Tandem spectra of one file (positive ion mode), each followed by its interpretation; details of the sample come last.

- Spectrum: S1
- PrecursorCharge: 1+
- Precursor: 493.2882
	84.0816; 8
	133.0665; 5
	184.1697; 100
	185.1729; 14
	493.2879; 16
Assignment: Tentative composition C24H42N2NaO7+. This scan alone may not settle the call. (p = 0.69). tR 223 s.
Peaks: 493.2879 precursor; 184.1697 C11H22NO+; 84.0816 C5H10N+

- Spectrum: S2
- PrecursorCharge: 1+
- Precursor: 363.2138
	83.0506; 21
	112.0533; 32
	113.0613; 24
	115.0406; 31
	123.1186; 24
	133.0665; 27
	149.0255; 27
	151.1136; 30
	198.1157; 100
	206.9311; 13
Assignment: Tentative composition C19H32NaO5+. Another ion of the same compound would help confirm this. Some main peaks are unassigned, so the spectrum may be mixed. tR 224 s.

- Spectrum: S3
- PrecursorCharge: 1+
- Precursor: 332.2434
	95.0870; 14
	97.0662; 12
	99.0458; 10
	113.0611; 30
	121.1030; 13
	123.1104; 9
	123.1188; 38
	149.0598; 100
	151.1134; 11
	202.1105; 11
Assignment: Tentative composition C17H34NO5+. (p = 0.53). tR 224 s.
Peaks: 149.0598 C9H9O2+; 113.0611 C6H9O2+

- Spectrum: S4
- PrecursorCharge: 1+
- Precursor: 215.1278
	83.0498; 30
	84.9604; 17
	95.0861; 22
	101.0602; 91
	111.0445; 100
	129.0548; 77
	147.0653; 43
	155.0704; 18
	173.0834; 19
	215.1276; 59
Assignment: Likely formula C11H18O4 ([M+H]+, ion C11H19O4+). (p = 0.76). tR 224 s.
Peaks: 215.1276 precursor; 155.0704 C8H11O3+; 147.0653 C6H11O4+; 129.0548 C6H9O3+; 111.0445 C6H7O2+; 101.0602 C5H9O2+; 95.0861 C7H11+; 83.0498 C5H7O+

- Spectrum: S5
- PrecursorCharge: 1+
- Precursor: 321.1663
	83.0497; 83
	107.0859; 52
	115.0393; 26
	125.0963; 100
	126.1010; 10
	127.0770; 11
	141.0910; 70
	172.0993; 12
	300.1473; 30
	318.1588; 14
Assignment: Tentative composition C13H25N2O7+. Another ion of the same compound would help confirm this. (p = 0.72). tR 225 s.
Peaks: 172.0993 C11H12N2+•; 141.0910 C8H13O2+; 125.0963 C8H13O+; 115.0393 C5H7O3+; 107.0859 C8H11+; 83.0497 C5H7O+

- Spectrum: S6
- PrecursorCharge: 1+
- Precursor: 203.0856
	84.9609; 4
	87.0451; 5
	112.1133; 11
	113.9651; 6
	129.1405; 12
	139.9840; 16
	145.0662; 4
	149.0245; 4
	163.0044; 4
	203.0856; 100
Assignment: Likely inorganic or metal-containing ion. This scan alone may not settle the call. (p = 0.78). tR 229 s.

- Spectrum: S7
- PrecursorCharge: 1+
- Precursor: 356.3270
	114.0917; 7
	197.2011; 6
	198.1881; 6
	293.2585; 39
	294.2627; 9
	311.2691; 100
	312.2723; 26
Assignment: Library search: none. Ranked ion formulas (unconfirmed): C20H42N3O2+ (49% of fragment height). Losses from the precursor: C2H7N to 311.2691. Small ions: 114.0917 C6H12NO+. tR 234 s.

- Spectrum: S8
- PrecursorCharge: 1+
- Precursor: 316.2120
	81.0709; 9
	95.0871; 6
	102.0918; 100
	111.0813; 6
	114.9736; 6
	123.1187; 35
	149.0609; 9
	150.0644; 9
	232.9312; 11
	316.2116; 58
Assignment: Tentative composition C16H30NO5+. This scan alone may not settle the call. (p = 0.78). tR 241 s.
Peaks: 316.2116 precursor; 149.0609 C9H9O2+; 111.0813 C7H11O+; 102.0918 C5H12NO+; 81.0709 C6H9+

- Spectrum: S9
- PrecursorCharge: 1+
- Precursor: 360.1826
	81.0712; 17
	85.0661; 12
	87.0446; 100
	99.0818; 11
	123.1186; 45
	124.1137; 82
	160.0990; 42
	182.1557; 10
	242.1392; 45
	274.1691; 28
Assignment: Tentative composition C20H26NO5+. This scan alone may not settle the call. tR 241 s.

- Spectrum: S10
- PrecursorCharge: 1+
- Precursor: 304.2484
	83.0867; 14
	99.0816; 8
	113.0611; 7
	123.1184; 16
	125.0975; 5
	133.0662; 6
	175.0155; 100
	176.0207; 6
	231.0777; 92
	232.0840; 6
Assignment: Tentative composition C16H34NO4+. This scan alone may not settle the call. Some main peaks are unassigned, so the spectrum may be mixed. tR 243 s.

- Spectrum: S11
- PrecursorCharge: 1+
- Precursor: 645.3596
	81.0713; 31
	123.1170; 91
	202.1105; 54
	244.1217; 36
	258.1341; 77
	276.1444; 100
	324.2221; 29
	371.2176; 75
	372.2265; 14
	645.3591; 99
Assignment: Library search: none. No confident formula. tR 245 s.

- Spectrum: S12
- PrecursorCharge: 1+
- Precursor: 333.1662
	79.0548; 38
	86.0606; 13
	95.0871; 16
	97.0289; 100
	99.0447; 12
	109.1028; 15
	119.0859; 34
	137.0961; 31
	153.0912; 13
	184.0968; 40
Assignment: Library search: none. Ranked ion formulas (unconfirmed): C14H25N2O7+ (68% of fragment height). Small ions: 119.0859 C9H11+, 99.0447 C5H7O2+, 97.0289 C5H5O2+, 86.0606 C4H8NO+, 79.0548 C6H7+. tR 246 s.

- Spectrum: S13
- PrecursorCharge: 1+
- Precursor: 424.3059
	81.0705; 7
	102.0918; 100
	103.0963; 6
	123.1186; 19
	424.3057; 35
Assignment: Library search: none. Ranked ion formulas (unconfirmed): C24H42NO5+ (46% of fragment height). Small ions: 102.0918 C5H12NO+, 81.0705 C6H9+. tR 248 s.

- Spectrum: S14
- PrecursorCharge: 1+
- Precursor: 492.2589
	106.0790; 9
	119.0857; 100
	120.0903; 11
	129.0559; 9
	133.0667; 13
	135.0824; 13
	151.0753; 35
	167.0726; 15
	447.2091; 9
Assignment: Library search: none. No confident formula. Small ions: 129.0559 C6H9O3+, 119.0857 C9H11+. tR 250 s.

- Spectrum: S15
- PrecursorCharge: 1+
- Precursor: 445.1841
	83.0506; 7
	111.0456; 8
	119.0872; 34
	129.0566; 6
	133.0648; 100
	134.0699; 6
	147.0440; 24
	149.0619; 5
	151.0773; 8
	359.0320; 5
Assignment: Tentative composition C24H29O8+. This scan alone may not settle the call. (p = 0.52). tR 250 s.
Peaks: 147.0440 C9H7O2+; 133.0648 C9H9O+

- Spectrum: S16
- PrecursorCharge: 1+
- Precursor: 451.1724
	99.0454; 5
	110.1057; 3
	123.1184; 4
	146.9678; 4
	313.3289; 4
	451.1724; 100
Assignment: Tentative composition C24H28NaO7+. This scan alone may not settle the call. tR 251 s.

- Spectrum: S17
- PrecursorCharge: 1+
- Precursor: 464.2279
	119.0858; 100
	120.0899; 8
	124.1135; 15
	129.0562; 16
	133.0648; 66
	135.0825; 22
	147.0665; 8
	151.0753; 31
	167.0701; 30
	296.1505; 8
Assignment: Likely formula C24H30O8 ([M+NH4]+, ion C24H34NO8+). (p = 0.86). tR 251 s.
Peaks: 296.1505 C15H22NO5+; 167.0701 C9H11O3+; 151.0753 C9H11O2+; 147.0665 C6H11O4+; 133.0648 C9H9O+; 119.0858 C9H11+

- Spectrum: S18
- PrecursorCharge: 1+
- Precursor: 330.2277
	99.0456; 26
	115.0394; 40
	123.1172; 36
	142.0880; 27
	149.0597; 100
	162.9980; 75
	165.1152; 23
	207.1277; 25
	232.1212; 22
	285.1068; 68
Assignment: The ion is C17H32NO5+. This scan alone may not settle the call. tR 253 s.

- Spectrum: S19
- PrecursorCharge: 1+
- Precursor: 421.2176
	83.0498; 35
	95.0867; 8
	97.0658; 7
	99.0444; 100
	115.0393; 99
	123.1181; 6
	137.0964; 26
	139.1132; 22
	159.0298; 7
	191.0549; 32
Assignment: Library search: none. Ranked ion formulas (unconfirmed): C18H33N2O9+ (75% of fragment height). Small ions: 115.0393 C5H7O3+, 99.0444 C5H7O2+, 97.0658 C6H9O+, 95.0867 C7H11+, 83.0498 C5H7O+. tR 262 s.

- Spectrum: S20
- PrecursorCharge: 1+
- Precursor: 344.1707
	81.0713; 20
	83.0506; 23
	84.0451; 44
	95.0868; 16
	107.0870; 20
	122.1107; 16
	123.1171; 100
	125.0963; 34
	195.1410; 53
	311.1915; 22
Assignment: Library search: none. No confident formula. Small ions: 84.0451 C4H6NO+. Commonly read as 84.0451 (glutamate or glutamine fragment), though other structures fit. tR 265 s.

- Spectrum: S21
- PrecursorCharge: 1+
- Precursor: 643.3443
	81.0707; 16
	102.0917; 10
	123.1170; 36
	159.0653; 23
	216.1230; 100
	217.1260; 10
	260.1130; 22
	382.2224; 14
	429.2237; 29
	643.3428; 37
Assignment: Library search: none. No confident formula. Small ions: 102.0917 C5H12NO+, 81.0707 C6H9+. tR 267 s.

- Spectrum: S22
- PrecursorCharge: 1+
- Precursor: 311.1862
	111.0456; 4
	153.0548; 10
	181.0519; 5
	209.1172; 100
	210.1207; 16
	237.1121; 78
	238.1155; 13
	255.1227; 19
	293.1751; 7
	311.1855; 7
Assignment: Likely formula C17H26O5 ([M+H]+, ion C17H27O5+). (p = 0.85). tR 276 s.
Peaks: 311.1855 precursor; 293.1751 C17H25O4+; 255.1227 C13H19O5+; 237.1121 C13H17O4+; 209.1172 C12H17O3+; 153.0548 C8H9O3+

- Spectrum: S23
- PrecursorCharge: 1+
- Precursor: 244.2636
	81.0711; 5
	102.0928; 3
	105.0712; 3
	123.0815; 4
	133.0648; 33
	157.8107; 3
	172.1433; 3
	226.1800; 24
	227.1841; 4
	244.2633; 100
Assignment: Tentative composition C15H34NO+. This scan alone may not settle the call. tR 277 s.

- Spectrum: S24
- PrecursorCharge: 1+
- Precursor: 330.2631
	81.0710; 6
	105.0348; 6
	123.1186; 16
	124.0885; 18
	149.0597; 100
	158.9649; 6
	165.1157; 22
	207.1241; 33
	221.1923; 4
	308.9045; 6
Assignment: Tentative composition C18H36NO4+. This scan alone may not settle the call. (p = 0.89). tR 277 s.
Peaks: 165.1157 C10H15NO+•; 149.0597 C9H9O2+; 105.0348 C7H5O+; 81.0710 C6H9+
Chance of each structure for C18H35NO4 [M+H]+: CCCCCCCCCCCCNC(C(=O)O)C(C)OC(C)=O 0.18; 3-[2-carboxyethyl(dodecyl)amino]propanoic acid, CCCCCCCCCCCCN(CCC(=O)O)CCC(=O)O 0.07; something else 0.75

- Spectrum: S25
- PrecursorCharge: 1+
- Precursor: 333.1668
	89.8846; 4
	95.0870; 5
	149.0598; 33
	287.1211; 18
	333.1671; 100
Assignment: Tentative composition C17H26NaO5+. (p = 0.52). tR 278 s.
Peaks: 333.1671 precursor; 149.0598 C9H9O2+

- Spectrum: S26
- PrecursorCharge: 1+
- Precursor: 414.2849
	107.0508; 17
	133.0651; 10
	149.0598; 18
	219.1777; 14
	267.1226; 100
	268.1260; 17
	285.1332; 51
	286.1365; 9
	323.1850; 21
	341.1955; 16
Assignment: Tentative composition C22H40NO6+. This scan alone may not settle the call. Some main peaks are unassigned, so the spectrum may be mixed. tR 279 s.

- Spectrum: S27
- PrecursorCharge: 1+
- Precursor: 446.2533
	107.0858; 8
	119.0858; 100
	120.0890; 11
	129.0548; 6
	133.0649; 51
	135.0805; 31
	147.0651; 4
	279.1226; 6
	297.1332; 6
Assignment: Likely formula C25H32O6 ([M+NH4]+, ion C25H36NO6+). (p = 0.88). tR 293 s.
Peaks: 297.1332 C15H21O6+; 279.1226 C15H19O5+; 147.0651 C6H11O4+; 135.0805 C9H11O+; 133.0649 C9H9O+; 129.0548 C6H9O3+; 119.0858 C9H11+; 107.0858 C8H11+
Chance of each structure for C25H32O6 [M+NH4]+: Cc1ccc(C2OC(C(O)CO)C3OC(c4ccc(C)c(C)c4)OC(C)C3O2)cc1C 0.13; Cc1ccc(C2OC3COC(c4ccc(C(C)C)cc4)OC3C(C(O)CO)O2)cc1C 0.09; Cc1ccc(C2OCC3OC(c4ccc(C(C)C)cc4)OC(C(O)CO)C3O2)cc1C 0.05; something else 0.73

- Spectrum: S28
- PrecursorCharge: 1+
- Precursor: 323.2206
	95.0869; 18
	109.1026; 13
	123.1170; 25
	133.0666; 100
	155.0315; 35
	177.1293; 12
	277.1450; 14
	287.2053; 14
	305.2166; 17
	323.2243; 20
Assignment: The ion is C19H31O4+. This scan alone may not settle the call. Some main peaks are unassigned, so the spectrum may be mixed. tR 301 s.

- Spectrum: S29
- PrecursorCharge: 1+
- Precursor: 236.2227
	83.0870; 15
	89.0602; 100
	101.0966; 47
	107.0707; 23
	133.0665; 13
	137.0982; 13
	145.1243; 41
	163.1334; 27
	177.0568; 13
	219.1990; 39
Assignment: [M+NH4]+ of C12H26O3; best candidate, uncertain: 1-[2-(2-butoxyethoxy)ethoxy]butane, CCCCOCCOCCOCCCC. This scan alone may not settle the call. (p = 0.65). tR 302 s.
Peaks: 163.1334 C8H19O3+; 107.0707 C4H11O3+; 101.0966 C6H13O+
Chance of each structure for C12H26O3 [M+NH4]+: 1-[2-(2-butoxyethoxy)ethoxy]butane, CCCCOCCOCCOCCCC 0.65; something else 0.35

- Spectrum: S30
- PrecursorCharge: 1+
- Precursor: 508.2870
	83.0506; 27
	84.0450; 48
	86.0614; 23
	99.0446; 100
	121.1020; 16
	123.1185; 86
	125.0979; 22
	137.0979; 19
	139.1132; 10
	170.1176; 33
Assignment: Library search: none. No confident formula. Small ions: 121.1020 C9H13+, 99.0446 C5H7O2+, 84.0450 C4H6NO+. Commonly read as 84.0450 (glutamate or glutamine fragment), though other structures fit. tR 302 s.

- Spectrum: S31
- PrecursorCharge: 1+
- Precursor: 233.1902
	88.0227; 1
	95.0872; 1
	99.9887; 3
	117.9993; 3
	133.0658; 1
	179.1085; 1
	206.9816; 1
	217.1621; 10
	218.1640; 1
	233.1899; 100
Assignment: Tentative composition C16H25O+. This scan alone may not settle the call. tR 304 s.

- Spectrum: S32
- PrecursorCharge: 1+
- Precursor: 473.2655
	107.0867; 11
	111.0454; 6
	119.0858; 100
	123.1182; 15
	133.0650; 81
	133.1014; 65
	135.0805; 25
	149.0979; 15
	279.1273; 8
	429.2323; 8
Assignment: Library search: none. No confident formula. Small ions: 133.1014 C10H13+, 119.0858 C9H11+, 107.0867 C8H11+. tR 306 s.

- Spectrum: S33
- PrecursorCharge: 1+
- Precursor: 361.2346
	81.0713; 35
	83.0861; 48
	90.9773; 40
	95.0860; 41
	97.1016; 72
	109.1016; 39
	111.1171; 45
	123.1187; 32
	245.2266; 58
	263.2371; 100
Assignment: Likely formula C20H34O4 ([M+Na]+, ion C20H34NaO4+). Another ion of the same compound would help confirm this. (p = 0.83). tR 308 s.
Peaks: 263.2371 C18H31O+; 245.2266 C18H29+; 111.1171 C8H15+; 109.1016 C8H13+; 97.1016 C7H13+; 95.0860 C7H11+; 83.0861 C6H11+

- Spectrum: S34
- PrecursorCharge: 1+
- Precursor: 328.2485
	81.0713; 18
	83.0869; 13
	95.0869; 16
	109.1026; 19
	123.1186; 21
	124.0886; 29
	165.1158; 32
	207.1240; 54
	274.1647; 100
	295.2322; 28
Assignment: Tentative composition C18H34NO4+. Another ion of the same compound would help confirm this. Some main peaks are unassigned, so the spectrum may be mixed. tR 309 s.

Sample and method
Listed for the study as a whole: Homo sapiens, environmental samples
Acquired on: Orbitrap (Q-Exactive)
Study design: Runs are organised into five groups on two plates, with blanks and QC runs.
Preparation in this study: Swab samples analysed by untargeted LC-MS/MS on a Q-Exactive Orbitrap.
Sample: material: swab
Accession: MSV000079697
